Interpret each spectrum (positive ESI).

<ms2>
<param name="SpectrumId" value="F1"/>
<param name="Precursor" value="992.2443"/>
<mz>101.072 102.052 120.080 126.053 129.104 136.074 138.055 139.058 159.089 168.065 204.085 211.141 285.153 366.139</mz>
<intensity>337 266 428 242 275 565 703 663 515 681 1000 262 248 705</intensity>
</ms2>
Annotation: Small ions: 129.104 C6H13N2O+, 101.072 C4H9N2O+. No formula scored well. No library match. Elutes at 4.8 min.

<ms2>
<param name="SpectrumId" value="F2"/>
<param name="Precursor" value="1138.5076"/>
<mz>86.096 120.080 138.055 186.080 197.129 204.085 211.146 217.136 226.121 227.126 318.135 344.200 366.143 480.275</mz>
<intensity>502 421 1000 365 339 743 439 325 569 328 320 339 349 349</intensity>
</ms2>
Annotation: Small ions: 86.096 C5H12N+. No formula scored well. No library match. Elutes at 5.1 min.

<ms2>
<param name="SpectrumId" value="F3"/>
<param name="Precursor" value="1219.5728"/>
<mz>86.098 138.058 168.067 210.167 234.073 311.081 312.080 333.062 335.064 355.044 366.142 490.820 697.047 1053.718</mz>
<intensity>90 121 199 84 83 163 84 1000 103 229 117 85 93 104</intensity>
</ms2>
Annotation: Small ions: 86.098 C5H12N+. No formula scored well. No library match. Elutes at 3.9 min.

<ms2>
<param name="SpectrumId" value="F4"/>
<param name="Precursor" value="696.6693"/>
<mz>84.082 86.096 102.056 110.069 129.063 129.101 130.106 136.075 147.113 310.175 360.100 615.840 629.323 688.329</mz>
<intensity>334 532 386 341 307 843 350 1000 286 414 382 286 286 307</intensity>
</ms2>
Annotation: Small ions: 102.056 C4H8NO2+, 86.096 C5H12N+, 84.082 C5H10N+. No formula scored well. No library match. Elutes at 3.2 min.

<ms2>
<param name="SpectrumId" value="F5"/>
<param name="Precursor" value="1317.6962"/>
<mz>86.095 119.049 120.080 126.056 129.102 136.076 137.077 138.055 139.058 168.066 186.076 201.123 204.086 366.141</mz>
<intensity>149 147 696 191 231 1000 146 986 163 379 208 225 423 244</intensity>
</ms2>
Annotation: Small ions: 86.095 C5H12N+. No formula scored well. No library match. Elutes at 4.5 min.

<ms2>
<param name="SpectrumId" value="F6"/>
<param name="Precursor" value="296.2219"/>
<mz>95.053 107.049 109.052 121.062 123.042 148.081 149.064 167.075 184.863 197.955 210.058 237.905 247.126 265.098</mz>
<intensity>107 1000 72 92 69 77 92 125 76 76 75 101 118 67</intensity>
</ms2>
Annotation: Tentative composition C17H30NO3+. Elutes at 6.2 min.
Annotated peaks: 107.049 C7H7O+

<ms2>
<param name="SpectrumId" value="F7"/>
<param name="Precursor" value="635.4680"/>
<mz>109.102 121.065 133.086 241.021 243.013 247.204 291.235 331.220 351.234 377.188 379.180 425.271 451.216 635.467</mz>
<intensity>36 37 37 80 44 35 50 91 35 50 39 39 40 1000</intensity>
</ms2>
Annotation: Small ions: 109.102 C8H13+. No formula scored well. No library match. Elutes at 7.1 min.

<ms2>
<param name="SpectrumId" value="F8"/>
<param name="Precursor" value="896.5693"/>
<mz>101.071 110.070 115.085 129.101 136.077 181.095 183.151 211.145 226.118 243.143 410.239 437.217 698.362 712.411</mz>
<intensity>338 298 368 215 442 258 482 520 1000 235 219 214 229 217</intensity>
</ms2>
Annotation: Small ions: 115.085 C5H11N2O+, 101.071 C4H9N2O+. No formula scored well. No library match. Elutes at 5.0 min.

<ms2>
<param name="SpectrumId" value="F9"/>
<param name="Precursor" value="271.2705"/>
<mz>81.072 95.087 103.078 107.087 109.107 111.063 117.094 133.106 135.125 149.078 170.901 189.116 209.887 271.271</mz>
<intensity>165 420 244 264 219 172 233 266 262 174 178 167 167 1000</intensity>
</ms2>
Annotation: No formula scored well. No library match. Elutes at 9.3 min.

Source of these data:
Organism: Homo sapiens
MS platform: maXis
Method: RPLC positive mode, maXis impact HD
Material: breast milk
Dataset: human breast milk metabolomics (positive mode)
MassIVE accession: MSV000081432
